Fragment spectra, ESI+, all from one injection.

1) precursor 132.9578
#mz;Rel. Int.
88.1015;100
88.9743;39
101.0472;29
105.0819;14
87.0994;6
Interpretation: Reads as inorganic or metal-containing ion. This scan alone may not settle the call. Confidence 0.75. Elutes at 585 s.

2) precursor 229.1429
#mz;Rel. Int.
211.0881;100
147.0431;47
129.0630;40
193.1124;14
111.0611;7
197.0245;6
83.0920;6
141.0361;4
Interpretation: Ion formula probably C12H21O4+. This scan alone may not settle the call. Much of the strong signal is not assigned to this ion. Elutes at 583 s.

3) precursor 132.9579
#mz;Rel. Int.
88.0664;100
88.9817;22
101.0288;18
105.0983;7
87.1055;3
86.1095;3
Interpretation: Reads as inorganic or metal-containing ion. This scan alone may not settle the call. Confidence 0.70. Elutes at 582 s.

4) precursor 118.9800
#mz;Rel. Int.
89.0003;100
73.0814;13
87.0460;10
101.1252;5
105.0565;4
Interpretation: Reads as inorganic or metal-containing ion. This scan alone may not settle the call. Confidence 0.78. Elutes at 584 s.

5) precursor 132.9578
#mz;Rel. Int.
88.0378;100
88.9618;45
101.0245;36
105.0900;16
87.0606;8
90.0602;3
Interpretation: Reads as inorganic or metal-containing ion. This scan alone may not settle the call. Confidence 0.72. Elutes at 586 s.

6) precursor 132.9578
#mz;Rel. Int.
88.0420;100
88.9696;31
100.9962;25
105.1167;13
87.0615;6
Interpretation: Reads as inorganic or metal-containing ion. This scan alone may not settle the call. Confidence 0.73. Elutes at 584 s.

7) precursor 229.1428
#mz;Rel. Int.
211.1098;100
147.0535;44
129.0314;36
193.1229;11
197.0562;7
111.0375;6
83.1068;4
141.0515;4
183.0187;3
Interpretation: Composition C12H21O4+; not identified further. This scan alone may not settle the call. Much of the strong signal is not assigned to this ion. Elutes at 586 s.

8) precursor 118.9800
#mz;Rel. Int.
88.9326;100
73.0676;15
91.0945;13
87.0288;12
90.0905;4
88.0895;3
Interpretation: Reads as inorganic or metal-containing ion. This scan alone may not settle the call. Confidence 0.78. Elutes at 585 s.

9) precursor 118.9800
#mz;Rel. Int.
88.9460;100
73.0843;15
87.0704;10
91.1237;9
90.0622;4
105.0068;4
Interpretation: Reads as inorganic or metal-containing ion. This scan alone may not settle the call. Confidence 0.78. Elutes at 582 s.

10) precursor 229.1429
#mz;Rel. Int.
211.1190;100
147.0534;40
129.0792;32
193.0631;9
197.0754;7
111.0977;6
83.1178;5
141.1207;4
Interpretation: Composition C12H21O4+; not identified further. This scan alone may not settle the call. Much of the strong signal is not assigned to this ion. Elutes at 582 s.

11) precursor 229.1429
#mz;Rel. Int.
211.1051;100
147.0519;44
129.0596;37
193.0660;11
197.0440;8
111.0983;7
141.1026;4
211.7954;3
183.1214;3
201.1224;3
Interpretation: Ion formula probably C12H21O4+. This scan alone may not settle the call. Much of the strong signal is not assigned to this ion. Elutes at 585 s.

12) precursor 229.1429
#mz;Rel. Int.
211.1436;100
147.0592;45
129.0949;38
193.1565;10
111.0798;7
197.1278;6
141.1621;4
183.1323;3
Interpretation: Ion formula probably C12H21O4+. This scan alone may not settle the call. Much of the strong signal is not assigned to this ion. Elutes at 584 s.

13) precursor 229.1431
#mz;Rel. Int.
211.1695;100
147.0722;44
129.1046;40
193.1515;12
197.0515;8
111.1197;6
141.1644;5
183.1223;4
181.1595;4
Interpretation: Ion formula probably C12H21O4+. This scan alone may not settle the call. Much of the strong signal is not assigned to this ion. Elutes at 581 s.

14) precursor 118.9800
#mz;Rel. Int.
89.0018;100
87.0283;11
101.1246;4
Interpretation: Reads as inorganic or metal-containing ion. This scan alone may not settle the call. Confidence 0.78. Elutes at 583 s.

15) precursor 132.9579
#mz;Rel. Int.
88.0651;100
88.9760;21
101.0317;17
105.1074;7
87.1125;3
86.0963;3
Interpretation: Reads as inorganic or metal-containing ion. This scan alone may not settle the call. Confidence 0.65. Elutes at 581 s.

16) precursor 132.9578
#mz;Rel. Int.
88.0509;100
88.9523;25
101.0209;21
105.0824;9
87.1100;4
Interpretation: Reads as inorganic or metal-containing ion. This scan alone may not settle the call. Confidence 0.68. Elutes at 583 s.

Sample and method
Source: Homo sapiens
Acquired on: LTQ Orbitrap Velos (Thermo Scientific)
Study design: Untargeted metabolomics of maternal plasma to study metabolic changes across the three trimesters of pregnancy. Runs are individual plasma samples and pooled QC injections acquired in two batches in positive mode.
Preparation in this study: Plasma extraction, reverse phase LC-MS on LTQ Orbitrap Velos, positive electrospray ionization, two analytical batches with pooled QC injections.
Material: maternal plasma
Project: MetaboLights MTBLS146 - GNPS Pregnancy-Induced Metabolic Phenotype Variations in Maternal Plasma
Tags: Homo sapiens
